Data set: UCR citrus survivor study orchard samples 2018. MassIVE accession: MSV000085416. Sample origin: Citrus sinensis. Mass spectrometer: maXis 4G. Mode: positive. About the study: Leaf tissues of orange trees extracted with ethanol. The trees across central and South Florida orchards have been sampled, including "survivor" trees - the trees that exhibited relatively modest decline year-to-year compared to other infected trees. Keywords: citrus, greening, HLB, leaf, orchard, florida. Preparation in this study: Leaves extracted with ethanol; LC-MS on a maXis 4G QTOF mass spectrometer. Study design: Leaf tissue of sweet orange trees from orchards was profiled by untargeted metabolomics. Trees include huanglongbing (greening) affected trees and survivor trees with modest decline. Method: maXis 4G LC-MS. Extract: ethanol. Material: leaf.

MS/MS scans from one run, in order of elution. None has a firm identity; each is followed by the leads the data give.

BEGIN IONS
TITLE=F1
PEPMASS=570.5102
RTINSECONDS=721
570.5095 100 C34H68NO5+ (precursor)
552.4993 67 C34H66NO4+
280.2635 49 C18H34NO+
262.2536 40 C18H32N+
553.5053 26
298.2789 21
534.4850 17
95.0879 14
567.9056 11
299.2818 10
251.2621 9
567.3915 9
554.5135 9
135.1191 9
268.2641 7 C17H34NO+
97.1025 7
83.0865 6 C6H11+
535.4945 6
END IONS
C34H68NO5+; most likely C34H67NO5 as [M+H]+. No structure assigned.

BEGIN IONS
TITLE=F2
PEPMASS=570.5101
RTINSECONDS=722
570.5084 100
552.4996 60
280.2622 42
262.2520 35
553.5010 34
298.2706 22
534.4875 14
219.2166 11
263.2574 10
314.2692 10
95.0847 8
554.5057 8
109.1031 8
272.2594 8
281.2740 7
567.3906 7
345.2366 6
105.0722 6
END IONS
Tentatively the lipid Cer 34:1;O4 (C34H67NO5, [M+H]+).

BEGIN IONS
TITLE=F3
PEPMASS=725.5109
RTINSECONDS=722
599.5025 100 C39H67O4+
597.4886 84 C39H65O4+
600.5065 56
598.4880 37
95.0844 15
723.4995 15
337.2709 14
601.5192 14 C39H69O4+
148.9977 12
263.2404 12
183.0423 10 C5H12O5P+
264.2411 8
725.5082 8 C41H74O8P+ (precursor)
121.1038 8
133.1025 8
338.2812 7
79.0535 6 C6H7+
685.4360 6
END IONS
C41H74O8P+; most likely C41H73O8P as [M+H]+. No structure assigned.
Chance of each structure for C41H73O8P [M+H]+: CCCCCC=CCC=CCCCCCCCC(=O)OCC(COP(=O)(O)OCC)OC(=O)CCCCCCCC=CCC=CCCCCC 0.30; CCC=CCC=CCC=CCCCCCCCCCC(=O)OC(COC(=O)CCCCCCCC=CCCCCCC)COP(=O)(O)OCC 0.09; not listed 0.61

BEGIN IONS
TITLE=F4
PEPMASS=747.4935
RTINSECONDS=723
747.4938 100 C41H73NaO8P+ (precursor)
745.4744 80
148.9972 58 C2H7NaO4P+
619.4697 22
308.2965 14
599.5120 13
621.4840 12
123.1179 11 C9H15+
597.4837 11
81.0708 11 C6H9+
135.1151 11
745.5692 11
184.8879 10
181.0898 10
235.1303 10 C12H20NaO3+
465.2365 8 C23H39NaO6P+
393.1724 8
425.2075 7
END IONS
Ion formula probably C41H73NaO8P+. Class: Glycerophospholipids.
Chance of each structure for C41H73O8P [M+Na]+: CCCCCC=CCC=CCC=CCC=CCCCC(=O)OC(COC(=O)CCCCCCCCCCCCCCC)COP(=O)(O)OCC 0.18; CCC=CCC=CCC=CCC=CCCC(=O)OC(COC(=O)CCCCCCCCCCCCCCCCCCC)COP(=O)(O)OCC 0.05; CCCCCC=CCC=CCC=CCCCCCCCCC(=O)OC(COC(=O)CCCCCCCC=CCCCCC)COP(=O)(O)OC 0.03; not listed 0.74

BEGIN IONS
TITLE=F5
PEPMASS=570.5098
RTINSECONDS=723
552.4988 100 C34H66NO4+
570.5118 86 C34H68NO5+ (precursor)
553.5074 38
262.2560 25
280.2636 21 C18H34NO+
567.3964 18
534.4919 17
298.2701 11
568.5701 10
311.3112 8
554.5024 8
123.1144 7
121.1006 7 C9H13+
535.4955 7
568.2751 7
567.2664 7
567.8998 7
91.0547 6 C7H7+
END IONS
C34H68NO5+; most likely C34H67NO5 as [M+H]+. No structure assigned. A better scan would help confirm this.

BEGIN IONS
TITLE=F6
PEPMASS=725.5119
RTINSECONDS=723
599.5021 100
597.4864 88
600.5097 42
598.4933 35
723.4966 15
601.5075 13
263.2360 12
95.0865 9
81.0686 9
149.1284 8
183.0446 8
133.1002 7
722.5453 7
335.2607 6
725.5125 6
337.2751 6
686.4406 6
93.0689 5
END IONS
C41H74O8P+; most likely C41H73O8P as [M+H]+. No structure assigned.

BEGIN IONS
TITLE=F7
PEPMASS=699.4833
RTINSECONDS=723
699.4831 100 C40H68NaO8+ (precursor)
363.2123 40 C28H27+
419.2401 25 C22H36NaO6+
420.2456 9
364.2199 7 C28H28+•
697.4911 6
575.5035 6
576.5066 6
568.5316 6
147.1197 4
573.4743 3 C33H65O7+
324.3246 3
697.3447 3
127.0404 3
95.0846 3 C7H11+
365.2241 3
369.1457 3
337.2759 3
END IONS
Ion formula probably C40H68NaO8+. A better scan would help confirm this.

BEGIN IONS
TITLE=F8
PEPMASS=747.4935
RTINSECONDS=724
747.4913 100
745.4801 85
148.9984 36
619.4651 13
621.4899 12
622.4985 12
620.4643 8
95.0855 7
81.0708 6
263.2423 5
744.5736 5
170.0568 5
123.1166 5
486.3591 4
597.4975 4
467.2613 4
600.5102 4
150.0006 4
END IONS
Ion formula probably C41H73NaO8P+. A better scan would help confirm this.

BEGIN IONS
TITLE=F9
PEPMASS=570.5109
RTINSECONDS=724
552.4973 100 C34H66NO4+
570.5109 94 C34H68NO5+ (precursor)
262.2527 52 C18H32N+
280.2651 47
553.5067 43
298.2766 21
534.4872 18 C34H64NO3+
263.2551 18
281.2716 14
268.2634 12 C17H34NO+
81.0311 11
133.1028 11
83.0856 10 C6H11+
119.0840 10
259.0972 9
299.2757 9
344.2818 9
568.5670 8
END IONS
C34H68NO5+; most likely C34H67NO5 as [M+H]+. No structure assigned.

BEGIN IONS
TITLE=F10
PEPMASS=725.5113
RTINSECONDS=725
597.4888 100 C39H65O4+
599.5029 82 C39H67O4+
600.5090 41
598.4951 34
723.4910 13
183.0415 12 C5H12O5P+
337.2744 11 C21H37O3+
263.2400 10
601.5038 8
147.1168 8 C11H15+
95.0889 8
81.0695 7 C6H9+
338.2821 7
261.2224 6 C18H29O+
133.1010 6 C10H13+
685.4431 5
722.5296 5
598.4358 5
END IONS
C41H74O8P+; most likely C41H73O8P as [M+H]+. No structure assigned.
Chance of each structure for C41H73O8P [M+H]+: CCCCCC=CCC=CCCCCCCCC(=O)OCC(COP(=O)(O)OCC)OC(=O)CCCCCCCC=CCC=CCCCCC 0.30; CCC=CCC=CCC=CCCCCCCCCCC(=O)OC(COC(=O)CCCCCCCC=CCCCCCC)COP(=O)(O)OCC 0.09; not listed 0.61

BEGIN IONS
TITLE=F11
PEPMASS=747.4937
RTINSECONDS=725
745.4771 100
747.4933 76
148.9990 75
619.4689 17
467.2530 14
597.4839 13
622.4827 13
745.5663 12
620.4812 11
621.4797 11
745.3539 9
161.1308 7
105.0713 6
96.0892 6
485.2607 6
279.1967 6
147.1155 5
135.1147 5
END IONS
Ion formula probably C41H73NaO8P+. A better scan would help confirm this.

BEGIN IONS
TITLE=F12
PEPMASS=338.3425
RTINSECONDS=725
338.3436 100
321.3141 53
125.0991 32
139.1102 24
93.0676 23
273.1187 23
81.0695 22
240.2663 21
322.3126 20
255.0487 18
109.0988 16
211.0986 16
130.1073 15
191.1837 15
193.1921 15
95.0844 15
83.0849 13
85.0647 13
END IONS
Ion formula probably C22H44NO+.

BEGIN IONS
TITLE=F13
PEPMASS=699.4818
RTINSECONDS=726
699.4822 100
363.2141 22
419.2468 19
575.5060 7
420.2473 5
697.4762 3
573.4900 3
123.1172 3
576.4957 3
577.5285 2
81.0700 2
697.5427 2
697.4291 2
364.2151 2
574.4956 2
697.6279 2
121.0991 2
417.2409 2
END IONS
Ion formula probably C40H68NaO8+. A better scan would help confirm this.

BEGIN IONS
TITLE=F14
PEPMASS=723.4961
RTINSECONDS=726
599.5053 100 C39H67O4+
597.4892 86 C39H65O4+
598.4928 50
600.5121 28 C39H68O4+•
723.4990 24 C41H72O8P+ (precursor)
337.2718 18
121.1024 14
81.0690 13 C6H9+
109.1007 12 C8H13+
721.4726 12
148.9976 10
95.0857 10 C7H11+
133.1005 9 C10H13+
597.4377 9
147.1187 8
107.0841 8
601.5064 7
123.1132 7
END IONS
C41H72O8P+; most likely C41H71O8P as [M+H]+. No structure assigned. A better scan would help confirm this.
Chance of each structure for C41H71O8P [M+H]+: CCC=CCC=CCC=CCCCCCCCC(=O)OC(COC(=O)CCCCCCCC=CCC=CCCCCC)COP(=O)(O)OCC 0.26; not listed 0.74

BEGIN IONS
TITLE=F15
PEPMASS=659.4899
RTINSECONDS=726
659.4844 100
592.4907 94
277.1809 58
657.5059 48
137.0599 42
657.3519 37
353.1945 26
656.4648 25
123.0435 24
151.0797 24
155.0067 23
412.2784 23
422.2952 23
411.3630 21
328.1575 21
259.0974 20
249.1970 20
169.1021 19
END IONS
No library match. Formula: undetermined.

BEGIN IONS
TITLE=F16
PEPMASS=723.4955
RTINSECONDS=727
597.4860 100
599.5038 74 C39H67O4+
598.4954 48 C39H66O4+•
600.5070 29
723.4984 14 C41H72O8P+ (precursor)
337.2726 13 C21H37O3+
81.0697 9 C6H9+
148.9983 9
263.2383 8
123.1150 8
601.5074 7
685.4405 7
245.2291 7
311.2655 7
335.2593 7 C21H35O3+
183.0372 6
107.0857 6 C8H11+
175.1474 6 C13H19+
END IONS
C41H72O8P+; most likely C41H71O8P as [M+H]+. No structure assigned. A better scan would help confirm this.
Chance of each structure for C41H71O8P [M+H]+: CCC=CCC=CCC=CCCCCCCCC(=O)OC(COC(=O)CCCCCCCC=CCC=CCCCCC)COP(=O)(O)OCC 0.26; not listed 0.74

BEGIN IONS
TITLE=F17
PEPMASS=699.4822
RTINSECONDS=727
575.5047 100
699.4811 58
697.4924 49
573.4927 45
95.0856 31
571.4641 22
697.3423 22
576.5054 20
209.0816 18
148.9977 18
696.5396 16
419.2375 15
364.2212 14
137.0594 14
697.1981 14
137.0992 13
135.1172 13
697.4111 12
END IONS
Ion formula probably C40H68NaO8+.

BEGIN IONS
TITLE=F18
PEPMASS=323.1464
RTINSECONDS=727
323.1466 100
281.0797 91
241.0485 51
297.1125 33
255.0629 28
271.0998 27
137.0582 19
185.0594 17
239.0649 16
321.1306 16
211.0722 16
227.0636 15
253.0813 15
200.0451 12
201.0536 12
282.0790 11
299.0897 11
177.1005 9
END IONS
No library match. Formula: undetermined.

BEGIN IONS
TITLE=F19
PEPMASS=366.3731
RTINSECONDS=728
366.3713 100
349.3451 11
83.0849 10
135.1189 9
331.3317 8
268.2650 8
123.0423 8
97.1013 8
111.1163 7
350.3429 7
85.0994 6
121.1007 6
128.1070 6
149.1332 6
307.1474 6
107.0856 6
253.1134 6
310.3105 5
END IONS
Composition C24H48NO+; not identified further.

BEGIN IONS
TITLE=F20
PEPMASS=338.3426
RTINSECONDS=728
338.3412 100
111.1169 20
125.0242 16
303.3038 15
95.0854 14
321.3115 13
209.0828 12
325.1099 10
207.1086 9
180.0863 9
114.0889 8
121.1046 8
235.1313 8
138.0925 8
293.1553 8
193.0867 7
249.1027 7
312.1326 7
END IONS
Ion formula probably C22H44NO+.

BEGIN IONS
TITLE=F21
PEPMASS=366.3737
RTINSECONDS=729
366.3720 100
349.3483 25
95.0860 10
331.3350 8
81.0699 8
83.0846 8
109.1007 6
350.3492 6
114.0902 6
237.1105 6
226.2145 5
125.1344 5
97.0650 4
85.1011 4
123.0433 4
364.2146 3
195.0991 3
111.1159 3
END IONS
Composition C24H48NO+; not identified further.

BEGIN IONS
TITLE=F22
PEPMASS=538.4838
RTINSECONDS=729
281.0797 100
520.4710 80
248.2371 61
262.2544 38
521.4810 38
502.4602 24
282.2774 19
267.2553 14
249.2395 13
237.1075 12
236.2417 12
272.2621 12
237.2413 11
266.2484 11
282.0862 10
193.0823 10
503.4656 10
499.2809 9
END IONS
Composition C33H64NO4+; not identified further.

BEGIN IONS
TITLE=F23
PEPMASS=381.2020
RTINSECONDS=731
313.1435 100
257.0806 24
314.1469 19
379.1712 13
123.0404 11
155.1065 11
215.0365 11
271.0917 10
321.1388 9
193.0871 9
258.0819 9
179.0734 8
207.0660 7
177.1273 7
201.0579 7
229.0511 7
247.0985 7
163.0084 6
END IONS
Ion formula probably C22H30NaO4+. A better scan would help confirm this.

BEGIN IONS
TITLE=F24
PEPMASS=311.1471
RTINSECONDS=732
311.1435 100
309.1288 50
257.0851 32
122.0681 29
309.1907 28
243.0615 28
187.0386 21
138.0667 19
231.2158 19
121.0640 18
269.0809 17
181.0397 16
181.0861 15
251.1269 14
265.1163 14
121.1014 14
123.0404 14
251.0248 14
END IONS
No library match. Formula: undetermined. Losses from the precursor: C2H4O2 to 251.1269. By mass alone: 121.1014 C9H13+.

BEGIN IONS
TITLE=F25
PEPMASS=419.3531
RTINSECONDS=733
153.0553 100 C8H9O3+
419.3537 68 C27H47O3+ (precursor)
154.0591 14
125.0581 8
141.0543 5 C7H9O3+
155.0585 4
417.1946 3
END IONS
Composition C27H47O3+; not identified further. A better scan would help confirm this.
